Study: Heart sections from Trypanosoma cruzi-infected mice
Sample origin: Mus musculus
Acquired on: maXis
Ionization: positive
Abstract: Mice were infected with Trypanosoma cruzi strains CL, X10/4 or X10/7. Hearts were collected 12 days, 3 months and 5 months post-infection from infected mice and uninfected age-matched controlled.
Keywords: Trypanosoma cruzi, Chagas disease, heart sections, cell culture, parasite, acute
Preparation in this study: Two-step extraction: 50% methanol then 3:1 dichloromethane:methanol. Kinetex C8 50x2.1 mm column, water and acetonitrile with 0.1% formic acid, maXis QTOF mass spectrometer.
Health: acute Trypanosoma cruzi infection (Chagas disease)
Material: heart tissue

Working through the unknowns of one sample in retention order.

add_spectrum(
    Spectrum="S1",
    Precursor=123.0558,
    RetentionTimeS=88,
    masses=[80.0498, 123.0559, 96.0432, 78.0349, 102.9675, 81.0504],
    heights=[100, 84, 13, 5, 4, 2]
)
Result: [M+H]+ of C6H6N2O, probably Nicotinamide, NC(=O)c1cccnc1. Likely class: Pyridines and derivatives.
Peaks:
123.0559 C6H7N2O+ precursor
96.0432 C5H6NO+
80.0498 C5H6N+
78.0349 C5H4N+
Possible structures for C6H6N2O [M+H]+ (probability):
Nicotinamide, NC(=O)c1cccnc1, p=0.89
none of these, p=0.11

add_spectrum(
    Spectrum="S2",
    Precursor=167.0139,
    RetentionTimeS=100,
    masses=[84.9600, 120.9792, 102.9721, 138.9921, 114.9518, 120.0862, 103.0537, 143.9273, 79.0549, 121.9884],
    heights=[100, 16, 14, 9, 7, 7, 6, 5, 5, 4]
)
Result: Likely inorganic or metal-containing ion.

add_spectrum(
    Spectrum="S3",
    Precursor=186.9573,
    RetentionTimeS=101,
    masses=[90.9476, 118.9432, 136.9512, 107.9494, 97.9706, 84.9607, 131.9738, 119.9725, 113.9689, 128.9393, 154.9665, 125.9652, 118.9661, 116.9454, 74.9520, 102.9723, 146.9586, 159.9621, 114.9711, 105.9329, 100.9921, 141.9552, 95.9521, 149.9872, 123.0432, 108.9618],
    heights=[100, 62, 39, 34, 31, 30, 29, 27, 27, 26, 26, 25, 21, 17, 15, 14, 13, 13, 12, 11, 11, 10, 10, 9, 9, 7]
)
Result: Likely inorganic or metal-containing ion. A better scan would help confirm this.

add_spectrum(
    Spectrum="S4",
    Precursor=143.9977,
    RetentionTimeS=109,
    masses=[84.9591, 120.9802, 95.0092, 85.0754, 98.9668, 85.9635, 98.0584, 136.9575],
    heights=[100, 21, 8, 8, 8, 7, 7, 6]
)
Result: Likely inorganic or metal-containing ion.

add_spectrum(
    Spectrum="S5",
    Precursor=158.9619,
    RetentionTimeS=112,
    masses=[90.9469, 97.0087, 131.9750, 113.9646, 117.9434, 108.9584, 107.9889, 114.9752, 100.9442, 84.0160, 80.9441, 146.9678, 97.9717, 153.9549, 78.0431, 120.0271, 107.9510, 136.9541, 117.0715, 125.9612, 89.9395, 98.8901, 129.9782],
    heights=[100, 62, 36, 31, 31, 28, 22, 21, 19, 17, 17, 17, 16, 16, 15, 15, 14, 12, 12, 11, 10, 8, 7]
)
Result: Likely inorganic or metal-containing ion.

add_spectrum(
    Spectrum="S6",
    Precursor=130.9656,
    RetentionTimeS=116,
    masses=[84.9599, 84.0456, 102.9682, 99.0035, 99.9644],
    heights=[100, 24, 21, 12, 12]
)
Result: Likely inorganic or metal-containing ion. A better scan would help confirm this.

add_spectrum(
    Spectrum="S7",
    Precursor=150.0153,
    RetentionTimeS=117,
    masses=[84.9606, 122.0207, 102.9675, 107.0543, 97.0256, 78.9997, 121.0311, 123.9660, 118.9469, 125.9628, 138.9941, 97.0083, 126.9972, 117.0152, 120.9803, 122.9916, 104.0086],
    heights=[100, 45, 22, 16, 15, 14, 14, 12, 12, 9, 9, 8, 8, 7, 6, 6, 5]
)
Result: Likely inorganic or metal-containing ion. A better scan would help confirm this.

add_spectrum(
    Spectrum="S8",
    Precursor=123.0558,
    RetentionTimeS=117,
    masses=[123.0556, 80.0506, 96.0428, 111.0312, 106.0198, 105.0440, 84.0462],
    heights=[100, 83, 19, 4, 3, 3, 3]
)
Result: [M+H]+ of C6H6N2O, probably Nicotinamide, NC(=O)c1cccnc1. Likely class: Pyridines and derivatives.
Peaks:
123.0556 C6H7N2O+ precursor
80.0506 C5H6N+
Possible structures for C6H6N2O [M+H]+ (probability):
Nicotinamide, NC(=O)c1cccnc1, p=0.88
none of these, p=0.12

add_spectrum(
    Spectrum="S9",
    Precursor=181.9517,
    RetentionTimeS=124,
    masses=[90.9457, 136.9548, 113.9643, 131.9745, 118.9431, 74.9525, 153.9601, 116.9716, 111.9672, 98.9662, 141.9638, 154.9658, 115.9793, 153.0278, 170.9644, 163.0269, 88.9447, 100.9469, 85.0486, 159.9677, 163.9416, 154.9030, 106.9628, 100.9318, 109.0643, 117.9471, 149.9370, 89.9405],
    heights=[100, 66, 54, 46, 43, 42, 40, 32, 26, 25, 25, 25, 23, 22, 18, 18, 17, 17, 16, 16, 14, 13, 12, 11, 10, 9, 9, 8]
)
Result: Likely inorganic or metal-containing ion. A better scan would help confirm this.

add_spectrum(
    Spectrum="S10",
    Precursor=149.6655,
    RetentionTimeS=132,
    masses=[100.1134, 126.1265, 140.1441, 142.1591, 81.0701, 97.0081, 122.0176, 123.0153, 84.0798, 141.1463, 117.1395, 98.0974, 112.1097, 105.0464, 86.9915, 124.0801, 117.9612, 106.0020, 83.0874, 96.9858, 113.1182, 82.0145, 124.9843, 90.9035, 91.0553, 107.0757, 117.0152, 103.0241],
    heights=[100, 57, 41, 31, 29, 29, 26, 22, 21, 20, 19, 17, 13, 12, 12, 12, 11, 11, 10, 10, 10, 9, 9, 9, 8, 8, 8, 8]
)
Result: Not annotated.

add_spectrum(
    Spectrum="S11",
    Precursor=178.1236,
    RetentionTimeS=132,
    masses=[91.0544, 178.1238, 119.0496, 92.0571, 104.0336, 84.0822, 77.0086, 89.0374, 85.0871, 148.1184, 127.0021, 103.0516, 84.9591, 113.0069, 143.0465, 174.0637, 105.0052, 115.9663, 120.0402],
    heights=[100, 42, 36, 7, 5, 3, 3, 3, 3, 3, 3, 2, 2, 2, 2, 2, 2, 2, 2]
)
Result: The ion is C11H16NO+. A better scan would help confirm this.
Peaks:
178.1238 C11H16NO+ precursor
119.0496 C8H7O+
91.0544 C7H7+
Possible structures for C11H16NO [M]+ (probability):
(2-formylphenyl)methyl-trimethylazanium, C[N+](C)(C)Cc1ccccc1C=O, p=0.18
trimethyl(phenacyl)azanium, C[N+](C)(C)CC(=O)c1ccccc1, p=0.16
trimethyl-(4-methylbenzoyl)azanium, Cc1ccc(C(=O)[N+](C)(C)C)cc1, p=0.10
none of these, p=0.56

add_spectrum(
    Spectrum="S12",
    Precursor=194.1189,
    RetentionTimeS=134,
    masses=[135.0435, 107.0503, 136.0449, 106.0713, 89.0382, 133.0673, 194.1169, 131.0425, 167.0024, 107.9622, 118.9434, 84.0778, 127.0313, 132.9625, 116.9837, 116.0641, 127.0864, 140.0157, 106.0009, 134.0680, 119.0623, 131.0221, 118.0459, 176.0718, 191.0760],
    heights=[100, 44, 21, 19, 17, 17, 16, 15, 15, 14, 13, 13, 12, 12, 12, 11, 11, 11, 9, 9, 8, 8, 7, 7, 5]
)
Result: Tentative composition C11H16NO2+.

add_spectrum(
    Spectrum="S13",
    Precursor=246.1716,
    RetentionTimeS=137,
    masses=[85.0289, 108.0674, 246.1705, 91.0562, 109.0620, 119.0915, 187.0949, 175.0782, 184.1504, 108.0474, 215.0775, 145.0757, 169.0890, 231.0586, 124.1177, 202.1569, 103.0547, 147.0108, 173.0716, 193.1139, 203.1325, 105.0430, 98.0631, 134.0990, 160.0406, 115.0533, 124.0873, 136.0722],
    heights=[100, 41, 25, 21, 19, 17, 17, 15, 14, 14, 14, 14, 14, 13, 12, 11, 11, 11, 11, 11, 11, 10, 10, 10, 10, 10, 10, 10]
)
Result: Tentative composition C12H24NO4+.

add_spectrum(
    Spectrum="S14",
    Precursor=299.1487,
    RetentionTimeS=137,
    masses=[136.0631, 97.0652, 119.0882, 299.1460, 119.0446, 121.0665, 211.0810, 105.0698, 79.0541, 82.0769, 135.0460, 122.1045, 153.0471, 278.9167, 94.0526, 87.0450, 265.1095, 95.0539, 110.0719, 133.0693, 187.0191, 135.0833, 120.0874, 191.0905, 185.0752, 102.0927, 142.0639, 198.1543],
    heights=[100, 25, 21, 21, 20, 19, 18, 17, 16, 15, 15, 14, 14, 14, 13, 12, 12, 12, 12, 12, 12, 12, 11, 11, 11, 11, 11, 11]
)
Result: Tentative composition C15H23O6+. A better scan would help confirm this. Much of the strong signal is not assigned to this ion.

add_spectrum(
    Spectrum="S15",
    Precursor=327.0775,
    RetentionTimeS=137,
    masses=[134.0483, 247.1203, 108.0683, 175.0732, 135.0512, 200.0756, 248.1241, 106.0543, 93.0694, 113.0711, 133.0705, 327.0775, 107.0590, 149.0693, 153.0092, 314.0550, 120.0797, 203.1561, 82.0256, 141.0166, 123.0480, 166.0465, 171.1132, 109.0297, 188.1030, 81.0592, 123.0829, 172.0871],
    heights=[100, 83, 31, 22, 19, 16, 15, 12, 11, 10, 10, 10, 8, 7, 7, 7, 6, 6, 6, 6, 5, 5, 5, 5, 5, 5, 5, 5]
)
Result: Formula candidates: C12H15N4O5S+ 0.09. Mass differences fit SO3 to 247.1203.

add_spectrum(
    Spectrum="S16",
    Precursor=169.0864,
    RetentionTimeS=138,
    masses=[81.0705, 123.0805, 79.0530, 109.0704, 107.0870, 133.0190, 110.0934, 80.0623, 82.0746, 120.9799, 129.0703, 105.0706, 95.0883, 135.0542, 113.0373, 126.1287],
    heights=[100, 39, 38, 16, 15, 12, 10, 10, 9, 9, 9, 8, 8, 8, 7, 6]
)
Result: Likely formula C9H12O3 ([M+H]+, ion C9H13O3+).
Peaks:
123.0805 C8H11O+
107.0870 C8H11+
105.0706 C8H9+
81.0705 C6H9+
79.0530 C6H7+

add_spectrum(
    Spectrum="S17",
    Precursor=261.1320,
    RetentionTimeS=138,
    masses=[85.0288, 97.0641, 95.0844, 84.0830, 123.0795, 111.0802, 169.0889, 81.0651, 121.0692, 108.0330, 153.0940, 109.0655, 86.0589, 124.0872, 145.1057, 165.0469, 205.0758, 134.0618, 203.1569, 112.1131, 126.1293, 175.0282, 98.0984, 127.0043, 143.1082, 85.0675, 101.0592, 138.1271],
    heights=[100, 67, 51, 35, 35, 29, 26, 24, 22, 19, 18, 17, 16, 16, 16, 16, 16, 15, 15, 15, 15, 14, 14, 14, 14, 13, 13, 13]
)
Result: Low-mass fragments fit 126.1293 C8H16N+, 112.1131 C7H14N+, 98.0984 C6H12N+, 86.0589 C4H8NO+.

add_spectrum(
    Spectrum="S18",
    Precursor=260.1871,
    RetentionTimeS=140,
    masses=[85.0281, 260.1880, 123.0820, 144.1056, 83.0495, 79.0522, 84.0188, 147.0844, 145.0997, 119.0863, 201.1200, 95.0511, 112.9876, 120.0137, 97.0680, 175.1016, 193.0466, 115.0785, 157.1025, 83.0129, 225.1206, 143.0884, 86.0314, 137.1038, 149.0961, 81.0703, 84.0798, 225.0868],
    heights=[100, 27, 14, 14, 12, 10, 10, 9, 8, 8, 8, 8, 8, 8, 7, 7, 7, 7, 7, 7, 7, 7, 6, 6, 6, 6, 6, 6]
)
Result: Tentative composition C13H26NO4+.
Peaks:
260.1880 C13H26NO4+ precursor
157.1025 C12H13+
149.0961 C10H13O+
123.0820 C8H11O+
119.0863 C9H11+
95.0511 C6H7O+
85.0281 C4H5O2+
84.0798 C5H10N+
83.0495 C5H7O+
83.0129 C4H3O2+
81.0703 C6H9+

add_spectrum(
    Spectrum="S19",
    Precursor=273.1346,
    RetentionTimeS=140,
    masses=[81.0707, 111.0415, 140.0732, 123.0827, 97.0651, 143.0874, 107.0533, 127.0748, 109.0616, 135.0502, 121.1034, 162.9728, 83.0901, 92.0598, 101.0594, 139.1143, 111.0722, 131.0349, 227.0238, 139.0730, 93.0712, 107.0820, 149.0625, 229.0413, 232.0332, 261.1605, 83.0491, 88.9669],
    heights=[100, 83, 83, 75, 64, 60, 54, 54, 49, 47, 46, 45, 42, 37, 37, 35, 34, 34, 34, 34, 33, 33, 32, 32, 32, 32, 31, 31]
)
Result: Tentative composition C14H17N4O2+. This ion alone may not settle the call.
